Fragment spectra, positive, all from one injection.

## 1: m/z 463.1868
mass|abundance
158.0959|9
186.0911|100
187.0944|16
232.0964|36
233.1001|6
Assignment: Low-mass fragments fit 158.0959 C11H12N+. RT = 4.0 min

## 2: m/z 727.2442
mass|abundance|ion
97.0287|5|C5H5O2+
103.0388|3|
127.0385|9|C6H7O3+
145.0491|6|C6H9O4+
151.0388|100|C8H7O3+
152.0418|10|
153.0182|11|C7H5O4+
163.0677|3|
169.0496|11|C8H9O4+
199.0750|9|C13H11O2+
217.0868|11|C13H13O3+
241.0714|9|C11H13O6+
247.0602|3|
253.1086|3|
385.1281|4|C21H21O7+
Assignment: Ion formula probably C33H43O18+. Estimated probability 0.70. RT = 3.8 min

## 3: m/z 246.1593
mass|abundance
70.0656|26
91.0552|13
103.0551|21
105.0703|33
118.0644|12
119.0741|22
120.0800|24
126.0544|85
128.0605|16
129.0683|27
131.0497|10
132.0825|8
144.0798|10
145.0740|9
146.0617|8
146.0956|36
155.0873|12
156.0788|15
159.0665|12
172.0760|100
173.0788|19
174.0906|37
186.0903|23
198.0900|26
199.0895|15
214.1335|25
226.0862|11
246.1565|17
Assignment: Neutral losses: CH4O to 214.1335. Low-mass fragments fit 118.0644 C8H8N+, 105.0703 C8H9+, 70.0656 C4H8N+. Commonly read as 70.0656 (proline immonium), though other structures fit. RT = 3.9 min

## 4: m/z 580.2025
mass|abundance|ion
97.0288|100|C5H5O2+
98.0327|5|
106.0290|13|C6H4NO+
111.0445|4|C6H7O2+
124.0398|15|C6H6NO2+
127.0389|5|C6H7O3+
129.0543|3|
147.0439|35|C9H7O2+
148.0480|4|
171.0663|3|
196.0601|4|C9H10NO4+
215.0694|3|
220.0598|66|C11H10NO4+
221.0620|11|
238.0707|23|C11H12NO5+
239.0746|3|
254.0652|20|C11H12NO6+
256.0816|5|C11H14NO6+
261.0768|6|C14H13O5+
262.0732|3|
271.0613|5|C15H11O5+
280.0811|6|C13H14NO6+
322.0934|3|
382.1155|3|
400.1196|3|
424.1256|4|C19H22NO10+
442.1343|52|C19H24NO11+
443.1374|12|
Assignment: Likely formula C27H33NO13 ([M+H]+, ion C27H34NO13+). Estimated probability 0.85. RT = 4.1 min

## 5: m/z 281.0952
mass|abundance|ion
91.0549|13|C7H7+
103.0548|5|C8H7+
105.0699|3|
115.0536|5|C9H7+
116.0168|9|C4H6NOS+
117.0703|5|C9H9+
118.0642|2|
119.0732|13|C8H9N+•
120.0805|33|C8H10N+
121.0840|2|
128.0618|12|C10H8+•
130.0498|4|C5H8NO3+
130.0639|4|
131.0475|2|
131.0725|7|
132.0803|29|C9H10N+
133.0836|3|
135.0260|100|C8H7S+
136.0281|7|
137.0237|4|
144.0805|58|C10H10N+
145.0869|21|C7H13O3+
147.0443|2|
161.0419|26|C10H9S+
162.0444|3|
177.0343|4|
178.0696|38|
179.0722|5|
Assignment: Likely formula C13H16N2O3S ([M+H]+, ion C13H17N2O3S+). Estimated probability 0.85. RT = 3.8 min.
Structure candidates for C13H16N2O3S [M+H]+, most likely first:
O=C(O)CNC(=O)C1CSC(Cc2ccccc2)N1 (in silico) 0.20
something else 0.80

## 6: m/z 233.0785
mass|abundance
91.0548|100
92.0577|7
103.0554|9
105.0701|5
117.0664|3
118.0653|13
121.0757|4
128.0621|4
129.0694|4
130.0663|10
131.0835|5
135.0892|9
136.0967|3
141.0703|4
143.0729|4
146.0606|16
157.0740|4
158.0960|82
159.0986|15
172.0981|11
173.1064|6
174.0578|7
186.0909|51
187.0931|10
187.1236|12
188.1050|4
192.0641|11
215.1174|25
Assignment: Ion formula probably C11H14NaO4+. Much of the strong signal is not assigned to this ion. RT = 4.2 min

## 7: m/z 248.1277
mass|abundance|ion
70.0671|9|
91.0543|24|C7H7+
98.0606|18|C5H8NO+
103.0537|18|C8H7+
105.0704|39|C8H9+
117.0615|7|
118.0660|16|C8H8N+
119.0728|29|C8H9N+•
120.0809|16|C8H10N+
126.0546|100|C6H8NO2+
128.0612|16|
129.0695|40|C10H9+
130.0662|7|
131.0722|17|C9H9N+•
132.0806|10|C9H10N+
143.0795|6|
144.0811|14|C10H10N+
145.0805|6|
146.0957|42|C10H12N+
147.0878|5|
156.0799|13|C11H10N+ loss of C3H8O3
157.0652|5|C11H9O+ loss of C3H9NO2
159.0702|10|
170.0932|7|
174.0895|31|
184.1116|7|C13H14N+ loss of CH2O2 + H2O
214.1321|8|
246.1563|7|
Assignment: Likely formula C14H17NO3 ([M+H]+, ion C14H18NO3+). Estimated probability 0.89. RT = 3.9 min

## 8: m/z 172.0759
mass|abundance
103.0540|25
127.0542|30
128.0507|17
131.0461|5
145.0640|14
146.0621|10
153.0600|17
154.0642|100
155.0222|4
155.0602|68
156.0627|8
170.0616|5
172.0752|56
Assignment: Neutral losses: H2O to 154.0642, HCN to 145.0640, CH3NO to 127.0542. Low-mass fragments fit 127.0542 C10H7+, 103.0540 C8H7+. RT = 4.1 min

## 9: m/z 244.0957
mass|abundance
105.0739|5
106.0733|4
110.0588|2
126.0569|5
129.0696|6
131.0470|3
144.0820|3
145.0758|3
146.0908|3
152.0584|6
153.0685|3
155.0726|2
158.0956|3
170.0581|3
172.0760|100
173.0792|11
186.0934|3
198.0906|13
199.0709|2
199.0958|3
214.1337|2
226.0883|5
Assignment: Ranked ion formulas (unconfirmed): C14H14NO3+ 0.88. The first would be C14H13NO3 as [M+H]+. Assuming C14H14NO3+: main product ions: 198.0906 C13H12NO+, 172.0760 C11H10NO+, 129.0696 C10H9+. Neutral losses: CH2O2 to 198.0906. RT = 3.9 min

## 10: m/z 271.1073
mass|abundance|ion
78.0333|2|
93.0220|2|
103.0534|3|
106.0293|17|C6H4NO+
107.0474|3|
108.0432|7|
111.0320|6|
119.0716|3|
120.0433|3|
124.0392|3|
130.0658|3|
133.0403|3|
134.0473|26|C7H6N2O+•
135.0529|3|
136.0622|3|
141.0681|3|
180.0808|4|C13H10N+ loss of C2H5NO3
184.0720|2|
186.0906|13|C12H12NO+ loss of C3H3NO2
196.0749|11|C13H10NO+ loss of C2H5NO2
198.0912|15|C13H12NO+ loss of C2H3NO2
208.0754|4|
210.0868|3|
225.1017|100|C14H13N2O+ loss of CH2O2
226.1011|13|
227.1175|6|C14H15N2O+ loss of CO2
260.0591|3|
271.1054|16|C15H15N2O3+ (precursor)
Assignment: Tentatively 3-phenyl-2-(pyridine-3-carbonylamino)propanoic acid, O=C(NC(Cc1ccccc1)C(=O)O)c1cccnc1 (C15H14N2O3, [M+H]+). Estimated probability 0.69. RT = 3.7 min.
Structure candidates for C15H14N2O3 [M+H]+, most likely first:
3-phenyl-2-(pyridine-3-carbonylamino)propanoic acid, O=C(NC(Cc1ccccc1)C(=O)O)c1cccnc1 0.69
something else 0.31

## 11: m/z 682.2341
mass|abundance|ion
97.0287|76|C5H5O2+
98.0309|4|
106.0285|31|C6H4NO+
115.0381|4|
124.0392|17|C6H6NO2+
127.0377|7|
145.0492|8|C6H9O4+
190.0494|9|C10H8NO3+
202.0517|4|
220.0602|100|C11H10NO4+
221.0631|14|
238.0701|86|C11H12NO5+
239.0739|10|
256.0803|5|
285.1846|5|C19H25O2+
314.0747|8|
314.1843|4|
317.0834|24|
349.1985|5|
350.1283|5|C10H24NO12+
367.2089|6|
376.1371|10|
382.1111|5|
389.1931|17|
390.1968|5|
400.1190|7|
544.1658|36|C23H30NO14+
545.1674|12|
Assignment: Ion formula probably C31H40NO16+. Class: Organooxygen compounds. Estimated probability 0.76. RT = 3.9 min

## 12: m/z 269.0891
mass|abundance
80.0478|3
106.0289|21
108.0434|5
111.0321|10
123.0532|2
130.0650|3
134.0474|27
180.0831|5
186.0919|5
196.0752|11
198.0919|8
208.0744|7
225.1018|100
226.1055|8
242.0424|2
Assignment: Ion formula probably C13H14N2NaO3+. Another ion of the same compound would help confirm this. RT = 3.7 min

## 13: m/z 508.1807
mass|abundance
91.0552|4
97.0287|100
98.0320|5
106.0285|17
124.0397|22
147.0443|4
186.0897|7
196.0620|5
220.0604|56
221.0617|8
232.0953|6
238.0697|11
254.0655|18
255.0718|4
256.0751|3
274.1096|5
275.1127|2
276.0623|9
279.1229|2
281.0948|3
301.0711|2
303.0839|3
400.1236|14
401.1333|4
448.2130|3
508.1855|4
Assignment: Low-mass fragments fit 124.0397 C6H6NO2+, 97.0287 C5H5O2+. RT = 4.0 min

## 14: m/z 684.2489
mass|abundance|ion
97.0289|62|C5H5O2+
106.0295|8|C6H4NO+
124.0390|12|C6H6NO2+
127.0404|14|
145.0493|13|C6H9O4+
147.0443|13|C9H7O2+
163.0614|4|
207.0625|4|
220.0600|100|C11H10NO4+
221.0638|13|
238.0712|45|C11H12NO5+
239.0734|7|
254.0654|10|C11H12NO6+
256.0796|6|
268.0790|10|
280.0796|4|
376.1383|6|C19H22NO7+
382.1172|5|
400.1232|72|C17H22NO10+
401.1268|13|
412.1267|4|
482.1625|9|
526.1575|9|C23H28NO13+
538.1931|6|C25H32NO12+
544.1654|55|C23H30NO14+
545.1716|10|
546.1736|3|
682.2294|5|
Assignment: Ion formula probably C31H42NO16+. Estimated probability 0.88. RT = 3.7 min

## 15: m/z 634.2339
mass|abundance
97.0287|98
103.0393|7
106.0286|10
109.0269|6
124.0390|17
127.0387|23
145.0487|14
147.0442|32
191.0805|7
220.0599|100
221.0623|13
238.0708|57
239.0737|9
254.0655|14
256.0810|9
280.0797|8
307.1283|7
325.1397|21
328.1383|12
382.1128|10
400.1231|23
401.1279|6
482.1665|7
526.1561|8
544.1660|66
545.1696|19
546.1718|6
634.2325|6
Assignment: Low-mass fragments fit 103.0393 C4H7O3+, 97.0287 C5H5O2+. RT = 3.7 min

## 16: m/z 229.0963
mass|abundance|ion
79.0545|6|C6H7+
91.0548|14|C7H7+
103.0552|31|C8H7+
104.0565|4|
105.0699|13|C8H9+
107.0507|13|
115.0539|6|C9H7+
120.0805|10|C8H10N+
129.0704|6|C10H9+
130.0647|44|C9H8N+ loss of C4H5NO2
131.0511|5|
131.0767|4|
132.0808|4|
141.0699|11|C11H9+ loss of C2H4N2O2
142.0654|7|C10H8N+ loss of C3H5NO2
143.0713|20|
144.0794|5|
156.0813|16|C11H10N+ loss of C2H3NO2
158.0957|15|C11H12N+ loss of C2HNO2
159.0912|5|C10H11N2+ loss of C3H2O2
165.0704|5|
167.0727|6|
168.0805|10|C12H10N+ loss of CH3NO2
169.0741|4|
170.0590|5|
182.0966|6|
184.0757|24|C12H10NO+ loss of CH3NO
186.0914|100|C12H12NO+ loss of HNCO
Assignment: Ion formula probably C13H13N2O2+. Another ion of the same compound would help confirm this. Estimated probability 0.53. RT = 3.7 min

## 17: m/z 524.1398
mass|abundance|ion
97.0273|2|
124.0391|5|C6H6NO2+
127.0381|3|
141.0158|2|
151.0388|100|C8H7O3+
152.0411|8|
169.0482|4|
180.0638|3|
198.0766|2|
219.0997|5|
225.0750|41|C11H13O5+
226.0789|5|
348.1074|7|C17H18NO7+
349.1128|2|
359.0957|4|C15H19O10+
401.1069|7|C17H21O11+
402.1068|3|
Assignment: Ion formula probably C23H26NO13+. Estimated probability 0.89. RT = 3.8 min

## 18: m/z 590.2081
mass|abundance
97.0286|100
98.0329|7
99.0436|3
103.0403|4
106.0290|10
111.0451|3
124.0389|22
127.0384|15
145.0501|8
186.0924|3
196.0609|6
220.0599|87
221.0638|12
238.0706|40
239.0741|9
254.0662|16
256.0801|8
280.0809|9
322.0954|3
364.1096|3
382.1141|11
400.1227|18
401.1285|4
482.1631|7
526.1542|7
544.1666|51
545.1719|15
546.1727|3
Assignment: Ranked ion formulas (unconfirmed): C25H36NO15+ 0.85. The first would be C25H32O15 as [M+NH4]+. Assuming C25H36NO15+: assigned ions: 544.1666 C23H30NO14+, 526.1542 C23H28NO13+, 400.1227 C17H22NO10+, 382.1141 C17H20NO9+, 280.0809 C13H14NO6+, 254.0662 C11H12NO6+, 238.0706 C11H12NO5+, 220.0599 C11H10NO4+, 196.0609 C9H10NO4+, 145.0501 C6H9O4+, 127.0384 C6H7O3+, 97.0286 C5H5O2+. Neutral losses: C2H6O to 544.1666. RT = 3.7 min

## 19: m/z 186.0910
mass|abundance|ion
91.0540|15|C7H7+ loss of C5H5NO
115.0539|13|C9H7+ loss of C3H5NO
128.0598|10|
130.0650|100|C9H8N+ loss of C3H4O
131.0680|6|
141.0691|14|C11H9+ loss of CH3NO
142.0650|8|C10H8N+ loss of C2H4O
143.0720|39|
156.0806|30|C11H10N+ loss of CH2O
157.0882|6|
158.0984|7|
167.0708|8|
168.0802|7|C12H10N+ loss of H2O
170.0622|4|
184.0770|20|
186.0902|39|C12H12NO+ (precursor)
Assignment: Likely formula C12H11NO ([M+H]+, ion C12H12NO+). Estimated probability 0.86. RT = 4.2 min

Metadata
Source given for the study: food metagenome
Instrument: maXis
Sample: material: peanut; method: dilution 5x
Dataset: GFOP - subsets - Qemistree
